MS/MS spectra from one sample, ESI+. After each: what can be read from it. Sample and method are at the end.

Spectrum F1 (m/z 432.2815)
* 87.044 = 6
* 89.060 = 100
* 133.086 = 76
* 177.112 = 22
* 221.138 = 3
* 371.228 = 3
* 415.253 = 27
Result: Likely Nonaethylene glycol, OCCOCCOCCOCCOCCOCCOCCOCCOCCO (C18H38O10, [M+NH4]+). Likely class: Organooxygen compounds. Estimated probability 0.87. tR 2.8 min.
Chance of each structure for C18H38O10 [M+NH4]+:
- Nonaethylene glycol, OCCOCCOCCOCCOCCOCCOCCOCCOCCO (0.87)
- something else (0.13)
Fragment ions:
- 87.044 = C4H7O2+
- 89.060 = C4H9O2+
- 133.086 = C6H13O3+
- 177.112 = C8H17O4+
- 415.253 = C18H39O10+

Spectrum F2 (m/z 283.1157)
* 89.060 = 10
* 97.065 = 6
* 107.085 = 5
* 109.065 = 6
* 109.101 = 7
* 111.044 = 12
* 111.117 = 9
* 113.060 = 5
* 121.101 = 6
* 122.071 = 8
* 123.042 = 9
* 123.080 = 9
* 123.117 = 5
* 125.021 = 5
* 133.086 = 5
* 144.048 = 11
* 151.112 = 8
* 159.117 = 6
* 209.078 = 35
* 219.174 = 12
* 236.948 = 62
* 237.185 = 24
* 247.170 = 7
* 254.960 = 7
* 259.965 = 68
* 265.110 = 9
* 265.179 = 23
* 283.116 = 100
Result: Likely formula C12H20O6 ([M+Na]+, ion C12H20NaO6+). Much of the strong signal is not assigned to this ion. tR 2.9 min.

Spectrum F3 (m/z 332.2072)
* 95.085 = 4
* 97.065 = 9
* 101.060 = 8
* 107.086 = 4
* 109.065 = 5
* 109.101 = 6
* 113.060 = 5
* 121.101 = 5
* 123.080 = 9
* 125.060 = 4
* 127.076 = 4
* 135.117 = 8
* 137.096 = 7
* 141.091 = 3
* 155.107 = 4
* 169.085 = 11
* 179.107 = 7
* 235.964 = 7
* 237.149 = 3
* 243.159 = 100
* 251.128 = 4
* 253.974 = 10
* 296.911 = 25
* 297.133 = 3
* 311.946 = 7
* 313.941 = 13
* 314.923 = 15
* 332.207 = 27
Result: Tentative composition C16H30NO6+. Another ion of the same compound would help confirm this. Estimated probability 0.51. tR 2.9 min.
Fragment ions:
- 95.085 = C7H11+
- 97.065 = C6H9O+
- 101.060 = C5H9O2+
- 107.086 = C8H11+
- 109.065 = C7H9O+
- 109.101 = C8H13+
- 113.060 = C6H9O2+
- 135.117 = C10H15+
- 169.085 = C9H13O3+
- 179.107 = C11H15O2+
- 243.159 = C13H23O4+
- 332.207 = precursor

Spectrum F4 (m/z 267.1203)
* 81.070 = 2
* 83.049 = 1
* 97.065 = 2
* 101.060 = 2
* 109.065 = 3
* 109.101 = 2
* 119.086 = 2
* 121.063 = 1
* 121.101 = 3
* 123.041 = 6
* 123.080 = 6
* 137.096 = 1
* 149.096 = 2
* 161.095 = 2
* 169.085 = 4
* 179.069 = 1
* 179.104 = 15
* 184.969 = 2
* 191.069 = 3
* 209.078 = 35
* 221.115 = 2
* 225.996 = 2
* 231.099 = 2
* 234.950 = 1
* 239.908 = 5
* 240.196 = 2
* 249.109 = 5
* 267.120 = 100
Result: Likely formula C12H20O5 ([M+Na]+, ion C12H20NaO5+). Estimated probability 0.80. tR 2.9 min.
Fragment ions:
- 81.070 = C6H9+
- 83.049 = C5H7O+
- 97.065 = C6H9O+
- 101.060 = C5H9O2+
- 109.065 = C7H9O+
- 109.101 = C8H13+
- 119.086 = C9H11+
- 121.063 = C6H10NaO+
- 149.096 = C10H13O+
- 161.095 = C11H13O+
- 169.085 = C9H13O3+
- 179.104 = C9H16NaO2+
- 191.069 = C9H12NaO3+
- 209.078 = C9H14NaO4+
- 221.115 = C11H18NaO3+
- 249.109 = C12H18NaO4+
- 267.120 = precursor

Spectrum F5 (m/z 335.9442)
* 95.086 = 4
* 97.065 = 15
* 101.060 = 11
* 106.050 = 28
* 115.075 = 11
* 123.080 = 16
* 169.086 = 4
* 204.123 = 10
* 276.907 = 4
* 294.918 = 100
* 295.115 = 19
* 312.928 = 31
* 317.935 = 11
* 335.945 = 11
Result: Reads as inorganic or metal-containing ion. Estimated probability 0.80. tR 2.9 min.

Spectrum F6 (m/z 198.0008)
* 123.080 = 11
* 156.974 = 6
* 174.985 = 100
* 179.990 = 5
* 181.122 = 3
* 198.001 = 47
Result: Reads as metal adduct ion. Estimated probability 0.51. tR 2.9 min.

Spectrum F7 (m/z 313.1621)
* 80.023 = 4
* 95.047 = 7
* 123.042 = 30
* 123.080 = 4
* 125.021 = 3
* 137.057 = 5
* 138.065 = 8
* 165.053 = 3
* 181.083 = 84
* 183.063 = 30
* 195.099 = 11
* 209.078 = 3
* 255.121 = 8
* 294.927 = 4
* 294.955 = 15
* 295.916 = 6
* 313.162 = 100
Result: Likely formula C14H26O6 ([M+Na]+, ion C14H26NaO6+). Estimated probability 0.87. tR 3.0 min.
Fragment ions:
- 95.047 = C4H8NaO+
- 137.057 = C6H10NaO2+
- 165.053 = C7H10NaO3+
- 181.083 = C8H14NaO3+
- 183.063 = C7H12NaO4+
- 195.099 = C9H16NaO3+
- 255.121 = C11H20NaO5+
- 313.162 = precursor

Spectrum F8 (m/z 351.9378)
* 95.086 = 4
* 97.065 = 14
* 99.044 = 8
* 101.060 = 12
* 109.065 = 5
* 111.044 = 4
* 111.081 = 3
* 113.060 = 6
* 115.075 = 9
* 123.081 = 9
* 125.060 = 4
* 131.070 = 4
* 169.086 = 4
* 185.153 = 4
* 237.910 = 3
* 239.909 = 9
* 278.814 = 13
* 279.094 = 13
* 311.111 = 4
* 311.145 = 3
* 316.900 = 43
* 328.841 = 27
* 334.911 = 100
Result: Reads as inorganic or metal-containing ion. This scan alone may not settle the call. Estimated probability 0.78. tR 3.0 min.

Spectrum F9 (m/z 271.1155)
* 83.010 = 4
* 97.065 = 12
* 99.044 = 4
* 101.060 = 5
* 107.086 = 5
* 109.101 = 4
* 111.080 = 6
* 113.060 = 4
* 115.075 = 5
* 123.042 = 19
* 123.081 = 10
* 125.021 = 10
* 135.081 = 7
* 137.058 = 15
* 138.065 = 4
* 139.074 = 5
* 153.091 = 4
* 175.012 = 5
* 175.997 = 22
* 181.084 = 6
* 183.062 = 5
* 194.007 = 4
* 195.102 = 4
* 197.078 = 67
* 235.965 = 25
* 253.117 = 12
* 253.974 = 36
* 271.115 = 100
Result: Likely formula C11H20O6 ([M+Na]+, ion C11H20NaO6+). Estimated probability 0.78. tR 3.0 min.
Fragment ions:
- 83.010 = C2H4NaO2+
- 97.065 = C6H9O+
- 99.044 = C5H7O2+
- 101.060 = C5H9O2+
- 107.086 = C8H11+
- 109.101 = C8H13+
- 111.080 = C7H11O+
- 113.060 = C6H9O2+
- 115.075 = C6H11O2+
- 125.021 = C4H6NaO3+
- 135.081 = C9H11O+
- 137.058 = C6H10NaO2+
- 139.074 = C6H12NaO2+
- 153.091 = C9H13O2+
- 181.084 = C8H14NaO3+
- 183.062 = C7H12NaO4+
- 195.102 = C11H15O3+
- 197.078 = C8H14NaO4+
- 271.115 = precursor

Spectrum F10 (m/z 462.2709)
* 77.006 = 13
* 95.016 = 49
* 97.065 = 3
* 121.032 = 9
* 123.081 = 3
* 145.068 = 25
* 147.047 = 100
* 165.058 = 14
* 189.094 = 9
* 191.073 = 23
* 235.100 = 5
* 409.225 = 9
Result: Tentative formulas, best first: C23H44NO4S2+, score 0.13. tR 3.0 min.

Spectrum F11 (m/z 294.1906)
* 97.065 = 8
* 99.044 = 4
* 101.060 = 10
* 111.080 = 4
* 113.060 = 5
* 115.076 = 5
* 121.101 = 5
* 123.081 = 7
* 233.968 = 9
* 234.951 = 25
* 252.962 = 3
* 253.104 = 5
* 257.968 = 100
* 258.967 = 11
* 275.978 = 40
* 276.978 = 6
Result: By mass alone: 101.060 C5H9O2+. tR 3.0 min.

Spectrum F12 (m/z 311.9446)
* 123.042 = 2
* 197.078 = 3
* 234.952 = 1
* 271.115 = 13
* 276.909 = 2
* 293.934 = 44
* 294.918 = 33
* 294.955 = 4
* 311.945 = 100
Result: Reads as inorganic or metal-containing ion. Estimated probability 0.80. tR 3.0 min.

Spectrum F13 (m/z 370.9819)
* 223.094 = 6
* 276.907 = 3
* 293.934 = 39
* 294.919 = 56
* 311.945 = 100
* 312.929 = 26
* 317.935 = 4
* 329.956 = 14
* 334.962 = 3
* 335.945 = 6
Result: Reads as inorganic or metal-containing ion. Estimated probability 0.80. tR 3.1 min.

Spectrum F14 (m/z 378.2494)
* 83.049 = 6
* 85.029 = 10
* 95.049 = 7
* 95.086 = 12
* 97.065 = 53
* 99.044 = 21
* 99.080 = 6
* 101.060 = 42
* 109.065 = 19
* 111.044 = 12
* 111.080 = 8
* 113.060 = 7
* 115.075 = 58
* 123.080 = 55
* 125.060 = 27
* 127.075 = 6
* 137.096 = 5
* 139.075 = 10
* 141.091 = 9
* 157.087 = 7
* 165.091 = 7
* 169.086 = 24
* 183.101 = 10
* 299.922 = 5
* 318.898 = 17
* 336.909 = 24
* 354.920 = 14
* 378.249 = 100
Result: Tentative formulas, best first: C18H36NO7+, score 0.55. If C18H36NO7+: assigned ions: 183.101 C10H15O3+, 169.086 C9H13O3+, 165.091 C10H13O2+, 157.087 C8H13O3+, 141.091 C8H13O2+, 139.075 C8H11O2+, 127.075 C7H11O2+, 125.060 C7H9O2+, 115.075 C6H11O2+, 113.060 C6H9O2+, 111.080 C7H11O+, 111.044 C6H7O2+, 109.065 C7H9O+, 101.060 C5H9O2+, 99.080 C6H11O+, 99.044 C5H7O2+, 97.065 C6H9O+, 95.086 C7H11+, 95.049 C6H7O+, 85.029 C4H5O2+, 83.049 C5H7O+. tR 3.1 min.

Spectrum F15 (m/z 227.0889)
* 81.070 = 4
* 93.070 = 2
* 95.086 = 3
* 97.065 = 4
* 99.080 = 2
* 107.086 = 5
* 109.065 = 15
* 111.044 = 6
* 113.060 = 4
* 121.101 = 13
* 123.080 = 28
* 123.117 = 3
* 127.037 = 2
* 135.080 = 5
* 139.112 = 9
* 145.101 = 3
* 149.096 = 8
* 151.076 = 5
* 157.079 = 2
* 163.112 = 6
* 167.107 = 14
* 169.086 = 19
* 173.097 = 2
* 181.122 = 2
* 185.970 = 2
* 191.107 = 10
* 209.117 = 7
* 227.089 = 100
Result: Tentative composition C9H16NaO5+. Another ion of the same compound would help confirm this. Estimated probability 0.63. tR 3.2 min.
Fragment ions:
- 81.070 = C6H9+
- 93.070 = C7H9+
- 95.086 = C7H11+
- 97.065 = C6H9O+
- 99.080 = C6H11O+
- 107.086 = C8H11+
- 109.065 = C7H9O+
- 111.044 = C6H7O2+
- 113.060 = C6H9O2+
- 127.037 = C4H8NaO3+
- 135.080 = C9H11O+
- 151.076 = C9H11O2+
- 169.086 = C9H13O3+
- 227.089 = precursor

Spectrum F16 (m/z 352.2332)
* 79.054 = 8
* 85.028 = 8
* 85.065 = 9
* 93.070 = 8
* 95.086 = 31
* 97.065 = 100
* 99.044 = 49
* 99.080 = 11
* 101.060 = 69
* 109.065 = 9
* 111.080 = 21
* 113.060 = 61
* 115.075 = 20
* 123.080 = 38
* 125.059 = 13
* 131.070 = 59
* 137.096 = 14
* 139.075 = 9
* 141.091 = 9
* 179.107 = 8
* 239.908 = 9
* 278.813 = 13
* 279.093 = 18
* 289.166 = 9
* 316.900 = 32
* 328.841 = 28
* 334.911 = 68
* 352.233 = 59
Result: Likely formula C16H30O7 ([M+NH4]+, ion C16H34NO7+). Estimated probability 0.81. tR 3.2 min.
Fragment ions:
- 79.054 = C6H7+
- 85.028 = C4H5O2+
- 85.065 = C5H9O+
- 93.070 = C7H9+
- 95.086 = C7H11+
- 97.065 = C6H9O+
- 99.044 = C5H7O2+
- 99.080 = C6H11O+
- 101.060 = C5H9O2+
- 109.065 = C7H9O+
- 111.080 = C7H11O+
- 113.060 = C6H9O2+
- 115.075 = C6H11O2+
- 125.059 = C7H9O2+
- 131.070 = C6H11O3+
- 139.075 = C8H11O2+
- 141.091 = C8H13O2+
- 179.107 = C11H15O2+
- 352.233 = precursor

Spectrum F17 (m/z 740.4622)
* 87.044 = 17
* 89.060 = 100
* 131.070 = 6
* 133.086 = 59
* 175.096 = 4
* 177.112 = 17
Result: Likely HO-PEG16-OH, OCCOCCOCCOCCOCCOCCOCCOCCOCCOCCOCCOCCOCCOCCOCCOCCO (C32H66O17, [M+NH4]+). Likely class: Organooxygen compounds. Estimated probability 0.83. tR 3.2 min.
Chance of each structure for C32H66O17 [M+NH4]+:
- HO-PEG16-OH, OCCOCCOCCOCCOCCOCCOCCOCCOCCOCCOCCOCCOCCOCCOCCOCCO (0.83)
- something else (0.17)
Fragment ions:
- 87.044 = C4H7O2+
- 89.060 = C4H9O2+
- 131.070 = C6H11O3+
- 133.086 = C6H13O3+
- 177.112 = C8H17O4+

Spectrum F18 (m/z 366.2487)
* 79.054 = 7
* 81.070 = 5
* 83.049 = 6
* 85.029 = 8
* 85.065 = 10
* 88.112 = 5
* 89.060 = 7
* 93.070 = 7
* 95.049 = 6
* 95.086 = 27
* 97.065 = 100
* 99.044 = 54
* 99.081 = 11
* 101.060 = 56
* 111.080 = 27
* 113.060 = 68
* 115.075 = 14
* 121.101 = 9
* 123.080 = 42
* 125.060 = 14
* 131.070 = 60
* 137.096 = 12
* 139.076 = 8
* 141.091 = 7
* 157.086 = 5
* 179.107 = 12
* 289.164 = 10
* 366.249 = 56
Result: Likely formula C17H32O7 ([M+NH4]+, ion C17H36NO7+). Estimated probability 0.87. tR 3.2 min.
Fragment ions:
- 79.054 = C6H7+
- 81.070 = C6H9+
- 83.049 = C5H7O+
- 85.029 = C4H5O2+
- 85.065 = C5H9O+
- 89.060 = C4H9O2+
- 93.070 = C7H9+
- 95.049 = C6H7O+
- 95.086 = C7H11+
- 97.065 = C6H9O+
- 99.044 = C5H7O2+
- 99.081 = C6H11O+
- 101.060 = C5H9O2+
- 111.080 = C7H11O+
- 113.060 = C6H9O2+
- 115.075 = C6H11O2+
- 125.060 = C7H9O2+
- 131.070 = C6H11O3+
- 139.076 = C8H11O2+
- 141.091 = C8H13O2+
- 157.086 = C8H13O3+
- 179.107 = C11H15O2+
- 289.164 = C14H25O6+
- 366.249 = precursor

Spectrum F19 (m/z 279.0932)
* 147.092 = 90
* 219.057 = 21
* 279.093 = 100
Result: Tentative composition C18H16OP+. This spectrum alone may not be enough to confirm it. Much of the strong signal is not assigned to this ion. tR 3.2 min.

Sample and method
Instrument: Q Exactive
Preparation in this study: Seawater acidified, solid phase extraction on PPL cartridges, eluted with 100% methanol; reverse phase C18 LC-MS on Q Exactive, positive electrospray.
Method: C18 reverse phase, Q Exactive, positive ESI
Run type: pooled QC
Study: Lab ETNP 2017 and 2018
